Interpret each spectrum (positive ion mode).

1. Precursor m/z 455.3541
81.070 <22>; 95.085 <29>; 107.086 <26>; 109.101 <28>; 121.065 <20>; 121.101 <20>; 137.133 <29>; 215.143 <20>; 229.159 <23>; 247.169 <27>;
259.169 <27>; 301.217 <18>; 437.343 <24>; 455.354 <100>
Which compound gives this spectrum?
Losses from the precursor: H2O to 437.343. Best ion formula, uncertain: C30H47O3+. This scan alone may not settle the call. Retention 361 s.

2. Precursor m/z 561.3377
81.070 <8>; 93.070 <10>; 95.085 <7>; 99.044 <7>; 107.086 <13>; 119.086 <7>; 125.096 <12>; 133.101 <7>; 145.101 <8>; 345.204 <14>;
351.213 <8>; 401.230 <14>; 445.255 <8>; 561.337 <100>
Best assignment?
Likely formula C30H50O8 ([M+Na]+, ion C30H50NaO8+). Retention 329 s.

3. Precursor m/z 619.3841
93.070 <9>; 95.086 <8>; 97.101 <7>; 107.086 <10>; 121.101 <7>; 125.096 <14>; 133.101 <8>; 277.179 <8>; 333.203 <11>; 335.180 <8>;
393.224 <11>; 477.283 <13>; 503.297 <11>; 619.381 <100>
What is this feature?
Best ion formula, uncertain: C35H55O9+. This scan alone may not settle the call. Retention 322 s.

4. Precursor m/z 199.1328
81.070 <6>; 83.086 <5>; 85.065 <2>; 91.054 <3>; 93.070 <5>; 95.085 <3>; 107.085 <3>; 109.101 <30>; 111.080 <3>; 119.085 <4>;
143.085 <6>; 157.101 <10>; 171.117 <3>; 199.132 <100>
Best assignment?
Likely formula C11H18O3 ([M+H]+, ion C11H19O3+). Retention 318 s.

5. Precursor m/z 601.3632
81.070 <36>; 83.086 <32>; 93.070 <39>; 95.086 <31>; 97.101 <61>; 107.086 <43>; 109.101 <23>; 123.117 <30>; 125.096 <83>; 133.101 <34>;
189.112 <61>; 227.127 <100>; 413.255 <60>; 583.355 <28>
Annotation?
Low-mass fragments fit 107.086 C8H11+, 97.101 C7H13+, 93.070 C7H9+. Ranked ion formulas (unconfirmed): C37H49N2O5+ (score 0.47, explains 96%). Retention 336 s.

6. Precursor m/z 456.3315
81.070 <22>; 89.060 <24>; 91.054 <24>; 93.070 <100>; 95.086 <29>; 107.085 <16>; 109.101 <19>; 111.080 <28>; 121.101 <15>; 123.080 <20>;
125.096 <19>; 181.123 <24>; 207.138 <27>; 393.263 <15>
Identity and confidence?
Low-mass fragments fit 111.080 C7H11O+, 95.086 C7H11+, 93.070 C7H9+. Ranked ion formulas (unconfirmed): C25H46NO6+ (score 0.86, explains 100%). Retention 367 s.

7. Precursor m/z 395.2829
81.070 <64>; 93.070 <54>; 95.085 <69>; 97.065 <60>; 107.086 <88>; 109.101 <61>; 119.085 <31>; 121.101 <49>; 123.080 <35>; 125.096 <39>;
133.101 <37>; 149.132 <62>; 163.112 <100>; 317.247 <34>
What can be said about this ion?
Low-mass fragments fit 163.112 C11H15O+, 107.086 C8H11+, 95.085 C7H11+. Ranked ion formulas (unconfirmed): C20H43O5S+ (score 0.11, explains 96%). Retention 336 s.

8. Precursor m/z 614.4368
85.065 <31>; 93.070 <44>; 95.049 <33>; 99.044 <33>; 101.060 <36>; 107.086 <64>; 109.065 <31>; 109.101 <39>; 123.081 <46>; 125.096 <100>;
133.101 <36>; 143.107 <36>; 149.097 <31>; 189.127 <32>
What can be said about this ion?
Low-mass fragments fit 109.101 C8H13+, 107.086 C8H11+, 93.070 C7H9+. Ranked ion formulas (unconfirmed): C32H60N3O8+ (score 0.56, explains 100%). Retention 320 s.

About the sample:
Species named by the depositors: Homo sapiens
Acquired on: Q Exactive
Extract: ethanol
Setting: house
Material: surface swab
Study: Homechem LCMS data
Tags: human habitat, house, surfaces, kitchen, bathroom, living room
